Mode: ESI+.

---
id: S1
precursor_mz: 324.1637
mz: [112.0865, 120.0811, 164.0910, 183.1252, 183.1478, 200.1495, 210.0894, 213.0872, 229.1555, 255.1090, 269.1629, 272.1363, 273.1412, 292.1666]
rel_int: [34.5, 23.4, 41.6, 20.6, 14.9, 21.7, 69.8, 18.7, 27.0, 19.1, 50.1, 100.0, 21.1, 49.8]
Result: No confident formula. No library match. RT 0.9 min.

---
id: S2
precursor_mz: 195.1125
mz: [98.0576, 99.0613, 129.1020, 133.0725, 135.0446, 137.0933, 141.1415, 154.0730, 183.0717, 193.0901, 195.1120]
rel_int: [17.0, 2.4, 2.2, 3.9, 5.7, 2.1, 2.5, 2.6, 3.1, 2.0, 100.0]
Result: The ion is C10H15N2O2+. This scan alone may not settle the call. RT 0.9 min.

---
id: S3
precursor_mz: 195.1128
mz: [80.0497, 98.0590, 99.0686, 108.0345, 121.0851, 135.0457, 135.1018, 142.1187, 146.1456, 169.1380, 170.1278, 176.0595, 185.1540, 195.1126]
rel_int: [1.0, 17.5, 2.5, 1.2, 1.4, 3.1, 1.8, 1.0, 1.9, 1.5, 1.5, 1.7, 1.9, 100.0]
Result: Ion formula probably C10H15N2O2+. (p = 0.84). RT 0.9 min.

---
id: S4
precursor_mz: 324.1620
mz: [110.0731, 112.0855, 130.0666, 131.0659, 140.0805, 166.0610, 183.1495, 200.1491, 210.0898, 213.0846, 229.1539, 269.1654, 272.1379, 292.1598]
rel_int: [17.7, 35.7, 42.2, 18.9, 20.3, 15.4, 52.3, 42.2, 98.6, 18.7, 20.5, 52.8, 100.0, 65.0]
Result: Ion formula probably C20H22NO3+. This scan alone may not settle the call. Some main peaks are unassigned, so the spectrum may be mixed. RT 0.9 min.

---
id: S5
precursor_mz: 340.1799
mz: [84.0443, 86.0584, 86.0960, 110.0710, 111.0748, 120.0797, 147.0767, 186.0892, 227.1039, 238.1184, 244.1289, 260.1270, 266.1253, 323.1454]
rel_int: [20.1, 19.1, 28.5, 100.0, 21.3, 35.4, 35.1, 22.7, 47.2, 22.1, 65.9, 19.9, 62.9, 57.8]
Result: Low-mass fragments fit 86.0960 C5H12N+, 86.0584 C4H8NO+, 84.0443 C4H6NO+. No confident formula. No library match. RT 0.9 min.

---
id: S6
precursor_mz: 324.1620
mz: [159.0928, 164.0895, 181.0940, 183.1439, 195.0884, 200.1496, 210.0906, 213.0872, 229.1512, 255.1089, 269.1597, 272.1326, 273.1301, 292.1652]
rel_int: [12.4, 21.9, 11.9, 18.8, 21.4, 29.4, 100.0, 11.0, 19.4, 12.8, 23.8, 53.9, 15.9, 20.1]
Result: Ion formula probably C20H22NO3+. This scan alone may not settle the call. Some main peaks are unassigned, so the spectrum may be mixed. RT 0.9 min.

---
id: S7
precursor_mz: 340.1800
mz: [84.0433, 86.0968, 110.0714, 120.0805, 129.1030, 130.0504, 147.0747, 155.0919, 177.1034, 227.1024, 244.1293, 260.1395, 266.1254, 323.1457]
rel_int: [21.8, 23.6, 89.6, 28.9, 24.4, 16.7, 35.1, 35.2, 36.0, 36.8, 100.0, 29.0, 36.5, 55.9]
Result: Low-mass fragments fit 147.0747 C5H11N2O3+, 86.0968 C5H12N+. No confident formula. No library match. RT 0.9 min.

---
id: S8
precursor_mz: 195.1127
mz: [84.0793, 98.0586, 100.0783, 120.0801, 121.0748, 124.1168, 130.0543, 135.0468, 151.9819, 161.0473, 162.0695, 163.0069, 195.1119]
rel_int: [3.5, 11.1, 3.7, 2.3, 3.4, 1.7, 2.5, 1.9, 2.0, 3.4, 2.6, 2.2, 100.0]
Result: Ion formula probably C10H15N2O2+. (p = 0.83). RT 0.9 min.

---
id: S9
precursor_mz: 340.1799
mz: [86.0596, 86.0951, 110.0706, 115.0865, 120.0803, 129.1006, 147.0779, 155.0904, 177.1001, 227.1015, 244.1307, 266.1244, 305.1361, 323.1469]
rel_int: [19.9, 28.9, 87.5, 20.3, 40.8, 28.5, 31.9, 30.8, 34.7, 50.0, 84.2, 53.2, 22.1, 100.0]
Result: Low-mass fragments fit 115.0865 C5H11N2O+, 86.0951 C5H12N+, 86.0596 C4H8NO+. No confident formula. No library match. RT 0.9 min.

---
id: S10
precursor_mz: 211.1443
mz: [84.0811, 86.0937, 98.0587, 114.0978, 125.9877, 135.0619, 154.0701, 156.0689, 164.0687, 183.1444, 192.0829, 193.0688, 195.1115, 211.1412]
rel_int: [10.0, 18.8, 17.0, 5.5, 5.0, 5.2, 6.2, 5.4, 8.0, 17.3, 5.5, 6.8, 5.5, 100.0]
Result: Peaks explained: 195.1115 C10H15N2O2+, 98.0587 C5H8NO+, 84.0811 C5H10N+. Ion formula probably C11H19N2O2+. RT 0.9 min.

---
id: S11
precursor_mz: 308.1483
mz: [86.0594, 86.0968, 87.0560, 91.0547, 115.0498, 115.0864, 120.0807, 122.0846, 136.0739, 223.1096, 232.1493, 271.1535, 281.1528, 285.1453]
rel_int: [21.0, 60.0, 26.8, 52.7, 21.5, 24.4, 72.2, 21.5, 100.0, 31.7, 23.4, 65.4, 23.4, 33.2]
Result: The ion is C16H22NO5+. This scan alone may not settle the call. Some main peaks are unassigned, so the spectrum may be mixed. RT 0.9 min.

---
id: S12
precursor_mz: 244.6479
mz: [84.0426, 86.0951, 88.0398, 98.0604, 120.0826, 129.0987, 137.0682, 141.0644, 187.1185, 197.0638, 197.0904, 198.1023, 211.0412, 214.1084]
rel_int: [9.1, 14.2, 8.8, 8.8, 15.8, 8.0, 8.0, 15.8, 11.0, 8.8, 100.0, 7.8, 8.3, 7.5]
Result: No confident formula. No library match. RT 0.9 min.

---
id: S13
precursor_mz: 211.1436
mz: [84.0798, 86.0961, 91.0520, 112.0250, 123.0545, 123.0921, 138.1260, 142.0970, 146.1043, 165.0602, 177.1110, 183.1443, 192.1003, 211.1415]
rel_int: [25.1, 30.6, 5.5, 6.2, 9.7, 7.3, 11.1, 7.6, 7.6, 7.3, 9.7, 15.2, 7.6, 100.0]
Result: Assigned ions: 138.1260 C9H16N+, 86.0961 C5H12N+, 84.0798 C5H10N+. C11H19N2O2+; most likely C11H18N2O2 as [M+H]+. No structure assigned. Class: Carboxylic acids and derivatives. (p = 0.87). RT 1.0 min.

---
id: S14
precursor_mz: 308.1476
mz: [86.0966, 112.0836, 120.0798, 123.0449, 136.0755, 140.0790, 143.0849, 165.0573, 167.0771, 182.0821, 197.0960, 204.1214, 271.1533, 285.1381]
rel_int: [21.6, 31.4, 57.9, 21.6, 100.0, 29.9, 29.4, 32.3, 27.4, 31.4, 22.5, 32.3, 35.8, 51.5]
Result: Ion formula probably C16H22NO5+. This scan alone may not settle the call. RT 1.0 min.

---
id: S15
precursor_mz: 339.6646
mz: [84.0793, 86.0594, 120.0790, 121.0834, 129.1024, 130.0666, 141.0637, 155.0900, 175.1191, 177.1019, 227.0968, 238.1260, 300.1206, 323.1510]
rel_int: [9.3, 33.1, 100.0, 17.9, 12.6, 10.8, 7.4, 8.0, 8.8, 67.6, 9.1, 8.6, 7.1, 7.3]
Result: Low-mass fragments fit 129.1024 C6H13N2O+, 86.0594 C4H8NO+, 84.0793 C5H10N+. No confident formula. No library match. RT 1.0 min.

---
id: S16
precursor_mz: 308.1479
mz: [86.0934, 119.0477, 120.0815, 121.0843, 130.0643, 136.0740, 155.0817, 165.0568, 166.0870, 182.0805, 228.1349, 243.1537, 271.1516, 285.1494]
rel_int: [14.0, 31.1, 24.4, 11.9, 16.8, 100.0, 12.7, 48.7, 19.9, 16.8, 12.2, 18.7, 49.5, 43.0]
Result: Main product ions: 136.0740 C8H10NO+, 119.0477 C8H7O+. C16H22NO5+; most likely C16H21NO5 as [M+H]+. No structure assigned. (p = 0.72). RT 1.0 min.
Chance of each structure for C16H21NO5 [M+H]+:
- 3-(4-hydroxyphenyl)-2-(3-oxoheptanoylamino)propanoic acid, CCCCC(=O)CC(=O)NC(Cc1ccc(O)cc1)C(=O)O 0.14
- something else 0.86

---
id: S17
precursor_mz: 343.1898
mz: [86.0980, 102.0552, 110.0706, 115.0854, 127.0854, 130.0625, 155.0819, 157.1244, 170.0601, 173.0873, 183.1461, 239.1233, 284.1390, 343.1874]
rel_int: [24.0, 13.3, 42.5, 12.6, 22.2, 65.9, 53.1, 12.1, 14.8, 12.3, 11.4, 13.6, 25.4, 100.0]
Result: C17H23N6O2+; most likely C17H22N6O2 as [M+H]+. No structure assigned. This scan alone may not settle the call. (p = 0.77). RT 1.0 min.
Chance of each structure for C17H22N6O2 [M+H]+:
- NC(N)=NCCCC1NC(=O)C(Cc2c[nH]c3ccccc23)NC1=O 0.44
- something else 0.56

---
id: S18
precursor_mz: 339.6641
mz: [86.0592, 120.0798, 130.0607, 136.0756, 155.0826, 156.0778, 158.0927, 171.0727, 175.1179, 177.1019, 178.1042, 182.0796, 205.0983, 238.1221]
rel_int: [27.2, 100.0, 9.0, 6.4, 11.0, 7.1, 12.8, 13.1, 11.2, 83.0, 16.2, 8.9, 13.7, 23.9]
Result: Low-mass fragments fit 136.0756 C8H10NO+, 86.0592 C4H8NO+. No confident formula. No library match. RT 1.0 min.

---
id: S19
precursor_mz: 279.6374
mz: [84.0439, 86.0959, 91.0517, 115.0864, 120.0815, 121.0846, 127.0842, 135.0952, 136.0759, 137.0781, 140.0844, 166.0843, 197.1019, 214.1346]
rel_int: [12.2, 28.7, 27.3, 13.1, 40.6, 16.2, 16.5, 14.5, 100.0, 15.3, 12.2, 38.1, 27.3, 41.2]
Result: No confident formula. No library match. RT 1.0 min.

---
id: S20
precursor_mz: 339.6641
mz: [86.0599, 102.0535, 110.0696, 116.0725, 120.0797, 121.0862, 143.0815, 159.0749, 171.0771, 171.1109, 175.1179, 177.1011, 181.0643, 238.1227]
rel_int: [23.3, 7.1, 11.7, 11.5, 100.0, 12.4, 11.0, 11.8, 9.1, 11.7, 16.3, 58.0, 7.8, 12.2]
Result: Low-mass fragments fit 102.0535 C4H8NO2+, 86.0599 C4H8NO+. No confident formula. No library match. RT 1.0 min.

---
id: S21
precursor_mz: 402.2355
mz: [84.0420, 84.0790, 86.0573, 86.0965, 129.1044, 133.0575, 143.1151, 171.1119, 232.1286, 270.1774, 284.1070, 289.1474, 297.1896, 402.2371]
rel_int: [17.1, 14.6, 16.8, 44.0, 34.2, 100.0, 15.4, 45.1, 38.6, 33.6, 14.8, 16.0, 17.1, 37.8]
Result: C17H32N5O6+; most likely C17H31N5O6 as [M+H]+. No structure assigned. This scan alone may not settle the call. (p = 0.89). RT 1.0 min.

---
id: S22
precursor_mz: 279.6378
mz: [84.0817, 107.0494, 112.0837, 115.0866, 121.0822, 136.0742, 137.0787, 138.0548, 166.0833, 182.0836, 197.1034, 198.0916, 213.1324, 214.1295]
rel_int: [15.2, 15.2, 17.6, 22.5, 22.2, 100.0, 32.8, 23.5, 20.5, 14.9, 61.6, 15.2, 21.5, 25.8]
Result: No confident formula. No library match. RT 1.0 min.

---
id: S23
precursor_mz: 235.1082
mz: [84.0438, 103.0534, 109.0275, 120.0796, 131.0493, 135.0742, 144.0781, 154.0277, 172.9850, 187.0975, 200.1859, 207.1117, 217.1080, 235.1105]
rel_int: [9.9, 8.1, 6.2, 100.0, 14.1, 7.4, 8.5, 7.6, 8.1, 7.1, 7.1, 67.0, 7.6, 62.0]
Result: Mass differences fit CO to 207.1117. Formula candidates: C12H15N2O3+ (62% of fragment height). The first would be C12H14N2O3 as [M+H]+. Under C12H15N2O3+: fragment formulas: 207.1117 C11H15N2O2+, 131.0493 C9H7O+. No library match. RT 1.0 min.

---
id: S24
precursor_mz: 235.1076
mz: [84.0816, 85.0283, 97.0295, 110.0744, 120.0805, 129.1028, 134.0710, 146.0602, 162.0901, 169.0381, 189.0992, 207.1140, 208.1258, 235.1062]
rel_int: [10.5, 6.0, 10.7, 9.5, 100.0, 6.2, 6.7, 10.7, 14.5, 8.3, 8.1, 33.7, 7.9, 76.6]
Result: [M+H]+ of C12H14N2O3; a weak lead is CYCLO(-PHE-SER), O=C1NC(Cc2ccccc2)C(=O)NC1CO or something close to it. Class: Carboxylic acids and derivatives. (p = 0.69). RT 1.0 min.
Chance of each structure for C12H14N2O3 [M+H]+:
- CYCLO(-PHE-SER), O=C1NC(Cc2ccccc2)C(=O)NC1CO 0.69
- something else 0.31

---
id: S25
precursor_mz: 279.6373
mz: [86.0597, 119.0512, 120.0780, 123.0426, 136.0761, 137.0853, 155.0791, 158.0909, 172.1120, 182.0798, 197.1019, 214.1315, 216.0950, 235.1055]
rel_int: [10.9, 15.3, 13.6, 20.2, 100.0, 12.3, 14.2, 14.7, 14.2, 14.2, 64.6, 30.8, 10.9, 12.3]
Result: No confident formula. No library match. RT 1.0 min.

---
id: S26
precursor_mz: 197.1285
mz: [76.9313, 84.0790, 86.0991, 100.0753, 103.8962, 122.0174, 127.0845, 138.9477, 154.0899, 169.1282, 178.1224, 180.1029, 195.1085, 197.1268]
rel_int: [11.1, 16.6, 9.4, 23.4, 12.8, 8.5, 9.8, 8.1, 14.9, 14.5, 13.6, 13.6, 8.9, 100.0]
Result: C10H17N2O2+; most likely C10H16N2O2 as [M+H]+. No structure assigned. RT 1.0 min.

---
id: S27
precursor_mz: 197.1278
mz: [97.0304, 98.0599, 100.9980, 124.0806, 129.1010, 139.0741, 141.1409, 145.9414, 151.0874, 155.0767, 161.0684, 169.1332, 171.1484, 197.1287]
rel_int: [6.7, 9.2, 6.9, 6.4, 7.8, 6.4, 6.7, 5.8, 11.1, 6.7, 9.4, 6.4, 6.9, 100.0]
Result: Mass differences fit CO to 169.1332. Fragment formulas: 139.0741 C8H11O2+, 129.1010 C6H13N2O+, 98.0599 C5H8NO+. C10H17N2O2+; most likely C10H16N2O2 as [M+H]+. No structure assigned. RT 1.0 min.

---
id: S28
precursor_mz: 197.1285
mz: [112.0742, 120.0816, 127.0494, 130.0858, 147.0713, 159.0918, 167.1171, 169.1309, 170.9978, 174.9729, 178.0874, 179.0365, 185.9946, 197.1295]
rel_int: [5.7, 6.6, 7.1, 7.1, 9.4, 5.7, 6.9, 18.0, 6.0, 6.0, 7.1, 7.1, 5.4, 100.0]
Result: Mass differences fit CH2O to 167.1171. No confident formula. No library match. RT 1.1 min.

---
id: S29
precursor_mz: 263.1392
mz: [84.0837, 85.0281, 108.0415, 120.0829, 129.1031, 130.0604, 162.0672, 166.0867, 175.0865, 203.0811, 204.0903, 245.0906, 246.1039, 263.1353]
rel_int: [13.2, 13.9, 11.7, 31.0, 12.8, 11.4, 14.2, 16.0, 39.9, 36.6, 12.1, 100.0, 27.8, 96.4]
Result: Ion formula probably C14H19N2O3+. This scan alone may not settle the call. RT 1.1 min.

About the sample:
Organism listed for the study: Homo sapiens
MS platform: maXis
Preparation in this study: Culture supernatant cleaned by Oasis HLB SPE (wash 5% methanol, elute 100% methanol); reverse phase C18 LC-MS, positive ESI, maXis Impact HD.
Sample: setting: aerobic; extract: SPE, 100% methanol elution; medium: reinforced clostridial medium; strain: Actinomyces cardiffensis F0333; material: culture supernatant; method: C18 reverse phase, positive ESI, maXis Impact HD
Project: HMP cultures full set
